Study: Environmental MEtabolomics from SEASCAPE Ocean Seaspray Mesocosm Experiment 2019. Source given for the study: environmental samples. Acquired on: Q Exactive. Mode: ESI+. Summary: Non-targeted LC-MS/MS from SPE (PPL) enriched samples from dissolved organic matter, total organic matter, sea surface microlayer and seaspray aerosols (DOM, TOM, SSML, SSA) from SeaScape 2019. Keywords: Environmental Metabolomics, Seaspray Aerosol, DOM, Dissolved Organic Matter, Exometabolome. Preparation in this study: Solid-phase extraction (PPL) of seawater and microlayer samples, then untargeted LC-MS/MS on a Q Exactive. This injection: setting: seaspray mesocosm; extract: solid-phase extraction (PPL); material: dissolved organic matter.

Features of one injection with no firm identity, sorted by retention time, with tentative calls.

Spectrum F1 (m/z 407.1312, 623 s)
strong (>30%): 349.089 [C15H18NaO8+ (C3H6O lost)] 407.131 [precursor] 349.126 [C16H22NaO7+ (C2H2O2 lost)]
medium (5-30%): 291.048 [C12H12NaO7+] 117.054 [C5H9O3+] 335.110 [C15H20NaO7+ (C3H4O2 lost)] 161.095 [C11H13O+] 350.096 186.222 287.127 [C17H19O4+] 227.107 [C15H15O2+] 131.118 283.132
weak (<5%): 269.117 [C17H17O3+] 133.101 [C10H13+] 350.129 329.141 109.064 [C7H9O+] 311.165 217.121 [C14H17O2+] 255.137 [C17H19O2+] 93.069 [C7H9+]
Assignment: Ion formula probably C18H24NaO9+. This scan alone may not settle the call.

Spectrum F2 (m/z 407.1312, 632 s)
strong (>30%): 407.128 [precursor] 349.125 [C16H22NaO7+ (C2H2O2 lost)] 291.047 [C12H12NaO7+]
medium (5-30%): 186.221
weak (<5%): 297.146 301.140 [C16H22NaO4+] 241.122 [C16H17O2+] 139.073 [C6H12NaO2+] 149.095 [C10H13O+] 187.111 [C13H15O+] 287.124 [C15H20NaO4+] 347.151 245.115 [C13H18NaO3+] 372.003 109.064 161.095 133.100 [C10H13+] 163.110 255.136 251.105 [C17H15O2+] 131.084 [C10H11+] 119.085 [C9H11+]
Assignment: Ion formula probably C18H24NaO9+. This scan alone may not settle the call.

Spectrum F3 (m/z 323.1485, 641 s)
strong (>30%): 149.023 [C8H5O3+] 193.049 [C10H9O4+] 217.086 [C13H13O3+]
medium (5-30%): 207.065 [C11H11O4+] 189.054 [C11H9O3+] 255.086 [C12H15O6+ (C5H8 lost)] 323.147 [precursor] 163.039 [C9H7O3+] 69.070 [C5H9+] 261.112 [C15H17O4+ (C2H6O2 lost)] 133.028 [C8H5O2+]
weak (<5%): 203.107 305.175 245.118 283.082 247.096 205.122 177.055 133.101 187.111 209.080 249.111
Assignment: Ion C17H23O6+, likely [M+H]+ of C17H22O6; structure open. Class: Benzene and substituted derivatives.
